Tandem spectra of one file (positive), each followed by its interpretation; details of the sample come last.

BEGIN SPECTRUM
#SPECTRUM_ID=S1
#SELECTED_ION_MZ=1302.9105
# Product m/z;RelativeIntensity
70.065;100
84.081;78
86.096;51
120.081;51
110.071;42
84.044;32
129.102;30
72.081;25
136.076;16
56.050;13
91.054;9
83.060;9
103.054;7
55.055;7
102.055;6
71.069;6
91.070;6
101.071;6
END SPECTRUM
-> Small ions: 136.076 C8H10NO+, 129.102 C6H13N2O+, 120.081 C8H10N+, 110.071 C5H8N3+, 103.054 C8H7+, 102.055 C4H8NO2+, 101.071 C4H9N2O+, 91.054 C7H7+, 86.096 C5H12N+, 84.081 C5H10N+, 84.044 C4H6NO+, 83.060 C4H7N2+, 72.081 C4H10N+, 70.065 C4H8N+, 56.050 C3H6N+, 55.055 C4H7+. Eluted at 5.0 min.

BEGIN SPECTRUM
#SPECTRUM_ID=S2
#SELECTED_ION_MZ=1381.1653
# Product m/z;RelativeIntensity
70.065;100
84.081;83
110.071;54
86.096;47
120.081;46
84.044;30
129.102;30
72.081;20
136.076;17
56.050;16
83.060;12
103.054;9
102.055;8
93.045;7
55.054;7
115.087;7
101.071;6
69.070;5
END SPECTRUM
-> Small ions: 136.076 C8H10NO+, 129.102 C6H13N2O+, 120.081 C8H10N+, 115.087 C5H11N2O+, 110.071 C5H8N3+, 103.054 C8H7+, 102.055 C4H8NO2+, 101.071 C4H9N2O+, 93.045 C5H5N2+, 86.096 C5H12N+, 84.081 C5H10N+, 84.044 C4H6NO+, 83.060 C4H7N2+, 72.081 C4H10N+, 70.065 C4H8N+, 69.070 C5H9+, 56.050 C3H6N+, 55.054 C4H7+. Eluted at 5.0 min.

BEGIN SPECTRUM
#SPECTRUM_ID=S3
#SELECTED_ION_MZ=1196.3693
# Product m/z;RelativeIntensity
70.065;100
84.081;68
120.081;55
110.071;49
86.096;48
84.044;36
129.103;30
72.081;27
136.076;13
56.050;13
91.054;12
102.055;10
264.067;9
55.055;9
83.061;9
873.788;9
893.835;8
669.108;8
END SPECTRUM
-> Small ions: 136.076 C8H10NO+, 129.103 C6H13N2O+, 120.081 C8H10N+, 110.071 C5H8N3+, 102.055 C4H8NO2+, 91.054 C7H7+, 86.096 C5H12N+, 84.081 C5H10N+, 84.044 C4H6NO+, 83.061 C4H7N2+, 72.081 C4H10N+, 70.065 C4H8N+, 56.050 C3H6N+, 55.055 C4H7+. Eluted at 5.1 min.

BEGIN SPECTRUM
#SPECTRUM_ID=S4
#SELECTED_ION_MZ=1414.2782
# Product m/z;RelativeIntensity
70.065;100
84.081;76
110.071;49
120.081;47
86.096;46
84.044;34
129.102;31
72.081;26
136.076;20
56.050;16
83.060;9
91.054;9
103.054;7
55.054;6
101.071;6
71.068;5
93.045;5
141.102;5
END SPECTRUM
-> Small ions: 136.076 C8H10NO+, 129.102 C6H13N2O+, 120.081 C8H10N+, 110.071 C5H8N3+, 103.054 C8H7+, 101.071 C4H9N2O+, 93.045 C5H5N2+, 91.054 C7H7+, 86.096 C5H12N+, 84.081 C5H10N+, 84.044 C4H6NO+, 83.060 C4H7N2+, 72.081 C4H10N+, 70.065 C4H8N+, 56.050 C3H6N+, 55.054 C4H7+. Eluted at 5.1 min.

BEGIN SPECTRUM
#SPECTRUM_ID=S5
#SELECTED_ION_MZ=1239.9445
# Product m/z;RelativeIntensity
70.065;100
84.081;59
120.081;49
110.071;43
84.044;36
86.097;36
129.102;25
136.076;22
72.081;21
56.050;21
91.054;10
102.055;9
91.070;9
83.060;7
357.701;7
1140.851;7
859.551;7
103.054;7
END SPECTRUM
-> Small ions: 136.076 C8H10NO+, 129.102 C6H13N2O+, 120.081 C8H10N+, 110.071 C5H8N3+, 103.054 C8H7+, 102.055 C4H8NO2+, 91.054 C7H7+, 86.097 C5H12N+, 84.081 C5H10N+, 84.044 C4H6NO+, 83.060 C4H7N2+, 72.081 C4H10N+, 70.065 C4H8N+, 56.050 C3H6N+. Eluted at 5.1 min.

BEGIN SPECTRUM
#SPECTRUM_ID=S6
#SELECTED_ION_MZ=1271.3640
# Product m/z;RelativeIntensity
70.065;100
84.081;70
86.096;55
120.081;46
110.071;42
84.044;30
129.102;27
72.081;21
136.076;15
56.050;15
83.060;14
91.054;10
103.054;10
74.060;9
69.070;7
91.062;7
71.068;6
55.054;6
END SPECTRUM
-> Small ions: 136.076 C8H10NO+, 129.102 C6H13N2O+, 120.081 C8H10N+, 110.071 C5H8N3+, 103.054 C8H7+, 91.054 C7H7+, 86.096 C5H12N+, 84.081 C5H10N+, 84.044 C4H6NO+, 83.060 C4H7N2+, 74.060 C3H8NO+, 72.081 C4H10N+, 70.065 C4H8N+, 69.070 C5H9+, 56.050 C3H6N+, 55.054 C4H7+. Eluted at 5.1 min.

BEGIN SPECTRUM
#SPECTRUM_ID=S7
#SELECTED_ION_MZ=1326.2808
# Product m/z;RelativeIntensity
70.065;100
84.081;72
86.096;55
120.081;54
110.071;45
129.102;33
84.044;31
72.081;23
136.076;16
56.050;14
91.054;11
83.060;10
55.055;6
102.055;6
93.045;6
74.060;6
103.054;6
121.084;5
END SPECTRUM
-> Small ions: 136.076 C8H10NO+, 129.102 C6H13N2O+, 120.081 C8H10N+, 110.071 C5H8N3+, 103.054 C8H7+, 102.055 C4H8NO2+, 93.045 C5H5N2+, 91.054 C7H7+, 86.096 C5H12N+, 84.081 C5H10N+, 84.044 C4H6NO+, 83.060 C4H7N2+, 74.060 C3H8NO+, 72.081 C4H10N+, 70.065 C4H8N+, 56.050 C3H6N+, 55.055 C4H7+. Eluted at 5.1 min.

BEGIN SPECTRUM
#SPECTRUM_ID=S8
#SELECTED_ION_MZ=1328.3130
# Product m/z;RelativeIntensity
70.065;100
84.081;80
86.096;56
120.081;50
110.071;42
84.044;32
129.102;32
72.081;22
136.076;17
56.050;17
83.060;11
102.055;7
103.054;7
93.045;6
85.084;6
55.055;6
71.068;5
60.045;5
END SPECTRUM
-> Small ions: 136.076 C8H10NO+, 129.102 C6H13N2O+, 120.081 C8H10N+, 110.071 C5H8N3+, 103.054 C8H7+, 102.055 C4H8NO2+, 93.045 C5H5N2+, 86.096 C5H12N+, 84.081 C5H10N+, 84.044 C4H6NO+, 83.060 C4H7N2+, 72.081 C4H10N+, 70.065 C4H8N+, 60.045 C2H6NO+, 56.050 C3H6N+, 55.055 C4H7+. Eluted at 5.1 min.

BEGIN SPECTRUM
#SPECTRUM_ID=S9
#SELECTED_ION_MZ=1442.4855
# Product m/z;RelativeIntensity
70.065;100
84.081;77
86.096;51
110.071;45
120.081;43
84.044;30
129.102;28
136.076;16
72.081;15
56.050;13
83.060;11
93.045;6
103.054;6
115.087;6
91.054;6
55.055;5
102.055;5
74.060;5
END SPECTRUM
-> Small ions: 136.076 C8H10NO+, 129.102 C6H13N2O+, 120.081 C8H10N+, 115.087 C5H11N2O+, 110.071 C5H8N3+, 103.054 C8H7+, 102.055 C4H8NO2+, 93.045 C5H5N2+, 91.054 C7H7+, 86.096 C5H12N+, 84.081 C5H10N+, 84.044 C4H6NO+, 83.060 C4H7N2+, 74.060 C3H8NO+, 72.081 C4H10N+, 70.065 C4H8N+, 56.050 C3H6N+, 55.055 C4H7+. Eluted at 5.1 min.

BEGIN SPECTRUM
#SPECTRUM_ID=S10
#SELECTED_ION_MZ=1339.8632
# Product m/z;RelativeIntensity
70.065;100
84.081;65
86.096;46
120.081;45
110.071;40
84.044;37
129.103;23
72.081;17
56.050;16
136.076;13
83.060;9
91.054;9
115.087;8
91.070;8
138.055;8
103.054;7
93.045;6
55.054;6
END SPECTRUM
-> Small ions: 138.055 C7H8NO2+, 136.076 C8H10NO+, 129.103 C6H13N2O+, 120.081 C8H10N+, 115.087 C5H11N2O+, 110.071 C5H8N3+, 103.054 C8H7+, 93.045 C5H5N2+, 91.054 C7H7+, 86.096 C5H12N+, 84.081 C5H10N+, 84.044 C4H6NO+, 83.060 C4H7N2+, 72.081 C4H10N+, 70.065 C4H8N+, 56.050 C3H6N+, 55.054 C4H7+. Eluted at 5.1 min.

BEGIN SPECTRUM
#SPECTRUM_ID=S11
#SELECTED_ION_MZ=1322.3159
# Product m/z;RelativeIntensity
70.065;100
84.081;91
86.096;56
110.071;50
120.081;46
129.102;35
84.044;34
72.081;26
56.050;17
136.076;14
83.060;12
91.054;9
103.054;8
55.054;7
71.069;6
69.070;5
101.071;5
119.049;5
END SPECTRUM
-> Small ions: 136.076 C8H10NO+, 129.102 C6H13N2O+, 120.081 C8H10N+, 110.071 C5H8N3+, 103.054 C8H7+, 101.071 C4H9N2O+, 91.054 C7H7+, 86.096 C5H12N+, 84.081 C5H10N+, 84.044 C4H6NO+, 83.060 C4H7N2+, 72.081 C4H10N+, 70.065 C4H8N+, 69.070 C5H9+, 56.050 C3H6N+, 55.054 C4H7+. Eluted at 5.2 min.

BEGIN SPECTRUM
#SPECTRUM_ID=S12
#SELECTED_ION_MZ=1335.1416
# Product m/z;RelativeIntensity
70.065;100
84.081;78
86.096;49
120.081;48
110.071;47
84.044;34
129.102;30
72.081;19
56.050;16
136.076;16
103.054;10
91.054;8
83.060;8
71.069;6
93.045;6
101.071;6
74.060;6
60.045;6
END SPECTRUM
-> Small ions: 136.076 C8H10NO+, 129.102 C6H13N2O+, 120.081 C8H10N+, 110.071 C5H8N3+, 103.054 C8H7+, 101.071 C4H9N2O+, 93.045 C5H5N2+, 91.054 C7H7+, 86.096 C5H12N+, 84.081 C5H10N+, 84.044 C4H6NO+, 83.060 C4H7N2+, 74.060 C3H8NO+, 72.081 C4H10N+, 70.065 C4H8N+, 60.045 C2H6NO+, 56.050 C3H6N+. Eluted at 5.2 min.

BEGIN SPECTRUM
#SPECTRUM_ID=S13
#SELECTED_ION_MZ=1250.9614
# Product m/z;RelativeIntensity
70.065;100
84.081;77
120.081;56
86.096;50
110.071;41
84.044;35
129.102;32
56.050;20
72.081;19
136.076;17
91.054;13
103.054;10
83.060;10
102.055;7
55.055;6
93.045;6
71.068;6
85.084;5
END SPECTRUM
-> Small ions: 136.076 C8H10NO+, 129.102 C6H13N2O+, 120.081 C8H10N+, 110.071 C5H8N3+, 103.054 C8H7+, 102.055 C4H8NO2+, 93.045 C5H5N2+, 91.054 C7H7+, 86.096 C5H12N+, 84.081 C5H10N+, 84.044 C4H6NO+, 83.060 C4H7N2+, 72.081 C4H10N+, 70.065 C4H8N+, 56.050 C3H6N+, 55.055 C4H7+. Eluted at 5.2 min.

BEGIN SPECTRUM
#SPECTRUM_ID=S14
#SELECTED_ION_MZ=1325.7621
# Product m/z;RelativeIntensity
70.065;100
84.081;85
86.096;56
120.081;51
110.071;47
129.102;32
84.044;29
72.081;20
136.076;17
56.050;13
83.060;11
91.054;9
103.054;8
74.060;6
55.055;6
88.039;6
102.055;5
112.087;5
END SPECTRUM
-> Small ions: 136.076 C8H10NO+, 129.102 C6H13N2O+, 120.081 C8H10N+, 112.087 C5H10N3+, 110.071 C5H8N3+, 103.054 C8H7+, 102.055 C4H8NO2+, 91.054 C7H7+, 88.039 C3H6NO2+, 86.096 C5H12N+, 84.081 C5H10N+, 84.044 C4H6NO+, 83.060 C4H7N2+, 74.060 C3H8NO+, 72.081 C4H10N+, 70.065 C4H8N+, 56.050 C3H6N+, 55.055 C4H7+. Eluted at 5.2 min.

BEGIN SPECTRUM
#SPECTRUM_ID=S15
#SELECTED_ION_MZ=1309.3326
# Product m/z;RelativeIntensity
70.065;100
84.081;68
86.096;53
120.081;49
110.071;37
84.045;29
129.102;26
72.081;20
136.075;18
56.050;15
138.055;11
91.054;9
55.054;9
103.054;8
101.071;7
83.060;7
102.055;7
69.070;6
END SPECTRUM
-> Small ions: 138.055 C7H8NO2+, 136.075 C8H10NO+, 129.102 C6H13N2O+, 120.081 C8H10N+, 110.071 C5H8N3+, 103.054 C8H7+, 102.055 C4H8NO2+, 101.071 C4H9N2O+, 91.054 C7H7+, 86.096 C5H12N+, 84.081 C5H10N+, 84.045 C4H6NO+, 83.060 C4H7N2+, 72.081 C4H10N+, 70.065 C4H8N+, 69.070 C5H9+, 56.050 C3H6N+, 55.054 C4H7+. Eluted at 5.2 min.

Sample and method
Species: Mus musculus
MS platform: Q Exactive
Extract: 70% methanol
Material: blood serum
Project: BAAT knockout mouse metabolome
Tags: Mouse, bile acid, BAAT
Accession: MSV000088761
